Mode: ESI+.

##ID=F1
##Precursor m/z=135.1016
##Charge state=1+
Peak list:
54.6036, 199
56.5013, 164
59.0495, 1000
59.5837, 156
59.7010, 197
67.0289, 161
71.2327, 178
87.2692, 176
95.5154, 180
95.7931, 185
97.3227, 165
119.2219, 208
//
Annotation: Ion formula C6H15O3+; adduct and structure open. This scan alone may not settle the call. Much of the strong signal is not assigned to this ion. RT 1141 s. Collision energy 35.

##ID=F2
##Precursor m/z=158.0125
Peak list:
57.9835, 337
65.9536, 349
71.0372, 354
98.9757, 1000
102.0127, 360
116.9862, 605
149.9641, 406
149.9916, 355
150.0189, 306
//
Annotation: Reads as inorganic or metal-containing ion. Estimated probability 0.65. RT 1143 s. Collision energy 35.

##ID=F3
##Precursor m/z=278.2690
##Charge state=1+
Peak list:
57.0702, 331 C4H9+
59.0495, 1000 C3H7O+
71.0859, 343 C5H11+
85.1016, 213 C6H13+
99.1172, 21
103.0758, 755 C5H11O2+
121.0863, 154 C5H13O3+
149.0238, 159
219.0579, 49
//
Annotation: [M+NH4]+ of C15H32O3; a weak lead is 1-[2-(2-methoxyethoxy)ethoxy]decane, CCCCCCCCCCOCCOCCOC or something close to it. Class: Organooxygen compounds. Estimated probability 0.52. RT 1140 s. Collision energy 35.
Candidates for C15H32O3 [M+NH4]+, with the chance of each: 1-[2-(2-methoxyethoxy)ethoxy]decane, CCCCCCCCCCOCCOCCOC 0.52; 2-(1-decoxypropan-2-yloxy)ethanol, CCCCCCCCCCOCC(C)OCCO 0.04; other 0.44

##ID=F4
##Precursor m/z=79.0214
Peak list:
61.0111, 235 C2H5S+
61.0124, 49
63.9981, 1000
66.3163, 43
68.8884, 46
70.2745, 48
79.0216, 848 C2H7OS+ precursor
//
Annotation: Best ion formula, uncertain: C2H7OS+. Estimated probability 0.78. RT 1142 s. Collision energy 35.
Candidates for C2H6OS [M+H]+, with the chance of each: Dimethyl sulfoxide, C[S+](C)[O-] 0.07; 2-Mercaptoethanol, OCCS 0.04; 1-sulfanylethanol, CC(O)S 0.03; other 0.86

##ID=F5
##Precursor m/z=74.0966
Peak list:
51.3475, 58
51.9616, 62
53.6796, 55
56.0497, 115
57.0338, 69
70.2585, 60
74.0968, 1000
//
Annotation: Best ion formula, uncertain: C4H12N+. RT 1142 s. Collision energy 35.

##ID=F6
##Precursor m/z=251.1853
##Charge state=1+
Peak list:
50.0088, 52
57.0337, 195 C3H5O+
59.0495, 1000 C3H7O+
94.9300, 67
117.0914, 58 C6H13O2+
120.0816, 53
123.8489, 50
176.8758, 133
//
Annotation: [M+H]+ of C12H26O5; best candidate, uncertain: Tetrapropylene glycol, CC(O)COC(C)COC(C)COC(C)CO. Class: Organooxygen compounds. Estimated probability 0.53. RT 1144 s. Collision energy 35.
Candidates for C12H26O5 [M+H]+, with the chance of each: Tetrapropylene glycol, CC(O)COC(C)COC(C)COC(C)CO 0.53; CC(O)COC(C)COCC(C)OCC(C)O 0.06; 1-[2-[2-(2-hydroxypropoxy)propoxy]propoxy]propan-2-ol, CC(O)COCC(C)OCC(C)OCC(C)O 0.05; CC(O)COCC(C)OC(C)COCC(C)O 0.05; 3-[3-[3-(3-hydroxypropoxy)propoxy]propoxy]propan-1-ol, OCCCOCCCOCCCOCCCO 0.05; other 0.26

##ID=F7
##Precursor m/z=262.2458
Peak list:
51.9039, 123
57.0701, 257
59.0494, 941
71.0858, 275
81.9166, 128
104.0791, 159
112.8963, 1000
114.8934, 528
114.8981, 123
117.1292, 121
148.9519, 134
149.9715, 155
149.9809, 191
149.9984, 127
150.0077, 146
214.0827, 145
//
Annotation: Ion formula C15H33O3+; adduct and structure open. What was isolated is the M+1 isotope of that ion. RT 1141 s. Collision energy 35.

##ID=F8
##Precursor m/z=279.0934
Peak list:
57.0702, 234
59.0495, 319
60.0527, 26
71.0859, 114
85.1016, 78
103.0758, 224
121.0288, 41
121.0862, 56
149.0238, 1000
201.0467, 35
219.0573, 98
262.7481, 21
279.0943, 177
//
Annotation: Best ion formula, uncertain: C18H16OP+. Much of the strong signal is not assigned to this ion. The spectrum may be mixed. RT 1143 s. Collision energy 35.

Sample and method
Source: Vibrio cholerae
Acquired on: Thermo Fusion Orbitrap
Genotype: wild type
Strain: N16961 background
Method: hilic pos
Material: bacterial cells
Sample: sample source: Bacterial origin
Study: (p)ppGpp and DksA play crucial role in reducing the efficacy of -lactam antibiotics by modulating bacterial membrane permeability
